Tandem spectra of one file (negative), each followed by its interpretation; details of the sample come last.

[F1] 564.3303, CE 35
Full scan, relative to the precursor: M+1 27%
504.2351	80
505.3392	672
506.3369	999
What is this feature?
C27H51NO9P-; most likely C26H50NO7P as [M+HCOO]-. No structure assigned. Class: Glycerophospholipids. This scan alone may not settle the call. (p = 0.76). RT = 80.4 min

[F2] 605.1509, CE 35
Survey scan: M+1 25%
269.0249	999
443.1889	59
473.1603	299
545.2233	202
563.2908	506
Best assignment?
Ion formula probably C28H29O15-. This scan alone may not settle the call. Some main peaks are unassigned, so the spectrum may be mixed. RT = 80.7 min

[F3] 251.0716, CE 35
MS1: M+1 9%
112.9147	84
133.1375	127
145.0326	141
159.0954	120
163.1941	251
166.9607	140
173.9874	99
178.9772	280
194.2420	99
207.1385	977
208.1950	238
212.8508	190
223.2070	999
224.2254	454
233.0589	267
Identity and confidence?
Ion formula probably C16H11O3-. This scan alone may not settle the call. RT = 80.5 min

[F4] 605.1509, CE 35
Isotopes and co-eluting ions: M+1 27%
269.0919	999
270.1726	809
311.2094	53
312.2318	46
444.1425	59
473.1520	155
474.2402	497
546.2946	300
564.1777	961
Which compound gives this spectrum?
Ion formula probably C28H29O15-. This scan alone may not settle the call. Some main peaks are unassigned, so the spectrum may be mixed. RT = 80.6 min

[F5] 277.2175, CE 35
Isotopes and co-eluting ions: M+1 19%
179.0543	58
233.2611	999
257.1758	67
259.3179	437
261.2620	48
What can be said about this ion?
Ion formula probably C18H29O2-. This scan alone may not settle the call. Some main peaks are unassigned, so the spectrum may be mixed. RT = 80.9 min

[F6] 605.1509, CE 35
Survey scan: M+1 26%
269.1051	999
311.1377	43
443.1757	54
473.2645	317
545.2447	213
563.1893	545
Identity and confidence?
Ion formula probably C28H29O15-. This scan alone may not settle the call. Some main peaks are unassigned, so the spectrum may be mixed. RT = 80.7 min

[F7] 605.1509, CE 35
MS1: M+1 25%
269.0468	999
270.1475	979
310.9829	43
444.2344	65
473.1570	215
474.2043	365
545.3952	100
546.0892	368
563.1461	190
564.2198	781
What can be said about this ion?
Ion formula probably C28H29O15-. RT = 80.7 min

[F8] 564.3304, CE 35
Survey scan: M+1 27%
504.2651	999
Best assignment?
Composition C27H51NO9P-; not identified further. This scan alone may not settle the call. Some main peaks are unassigned, so the spectrum may be mixed. RT = 80.7 min

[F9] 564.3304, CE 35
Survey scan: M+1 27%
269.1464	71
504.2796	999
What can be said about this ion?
Ion formula probably C27H51NO9P-. Another ion of the same compound would help confirm this. Some main peaks are unassigned, so the spectrum may be mixed. RT = 80.7 min

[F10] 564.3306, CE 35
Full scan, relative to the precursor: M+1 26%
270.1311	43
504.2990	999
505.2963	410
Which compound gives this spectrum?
Ion formula probably C27H51NO9P-. Another ion of the same compound would help confirm this. Some main peaks are unassigned, so the spectrum may be mixed. RT = 80.8 min

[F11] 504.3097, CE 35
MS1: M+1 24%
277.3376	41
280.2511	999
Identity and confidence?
Ion formula probably C25H47NO7P-. Another ion of the same compound would help confirm this. RT = 80.5 min

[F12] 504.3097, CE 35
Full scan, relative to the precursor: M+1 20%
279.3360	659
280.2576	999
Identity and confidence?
Ion formula probably C25H47NO7P-. Another ion of the same compound would help confirm this. RT = 80.5 min

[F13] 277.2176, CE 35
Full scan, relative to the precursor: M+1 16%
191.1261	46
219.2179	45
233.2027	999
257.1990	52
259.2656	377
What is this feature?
Ion formula probably C18H29O2-. This scan alone may not settle the call. Some main peaks are unassigned, so the spectrum may be mixed. RT = 81.0 min

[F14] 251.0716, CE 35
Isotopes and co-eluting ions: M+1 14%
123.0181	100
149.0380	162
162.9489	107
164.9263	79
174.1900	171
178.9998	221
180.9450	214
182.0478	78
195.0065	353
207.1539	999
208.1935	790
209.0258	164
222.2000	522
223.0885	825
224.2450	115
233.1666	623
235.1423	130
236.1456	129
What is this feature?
Losses from the precursor: C3H6 to 209.0258. Ion formula probably C16H11O3-. This scan alone may not settle the call. RT = 80.5 min

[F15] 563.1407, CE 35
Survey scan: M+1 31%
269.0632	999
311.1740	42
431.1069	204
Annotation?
Candidate ion formulas, none certain: C18H33N2O14P2- (score 0.30, explains 78%). RT = 80.7 min

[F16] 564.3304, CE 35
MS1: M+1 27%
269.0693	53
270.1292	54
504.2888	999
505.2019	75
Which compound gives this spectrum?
Composition C27H51NO9P-; not identified further. This scan alone may not settle the call. RT = 80.7 min

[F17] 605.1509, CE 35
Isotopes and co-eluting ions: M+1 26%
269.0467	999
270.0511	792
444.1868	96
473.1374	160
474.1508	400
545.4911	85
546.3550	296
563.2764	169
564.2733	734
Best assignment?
Ion formula probably C28H29O15-. RT = 80.7 min

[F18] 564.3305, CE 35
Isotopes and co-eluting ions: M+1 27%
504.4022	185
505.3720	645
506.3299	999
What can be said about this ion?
Composition C27H51NO9P-; not identified further. This scan alone may not settle the call. RT = 80.4 min

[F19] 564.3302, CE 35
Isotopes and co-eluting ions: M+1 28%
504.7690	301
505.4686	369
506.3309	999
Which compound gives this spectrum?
Composition C27H51NO9P-; not identified further. This scan alone may not settle the call. RT = 80.5 min

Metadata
Listed for the study as a whole: Petroselinum crispum, blank sample
Mass spectrometer: LTQ-FT (Thermo Fisher Scientific)
Sample metadata: tissue: shoot; organism: Petroselinum crispum; treatment: greenhouse grown, 34S labeled; cultivar: Paramount
Dataset: LC-MS analysis of parsley
Accession: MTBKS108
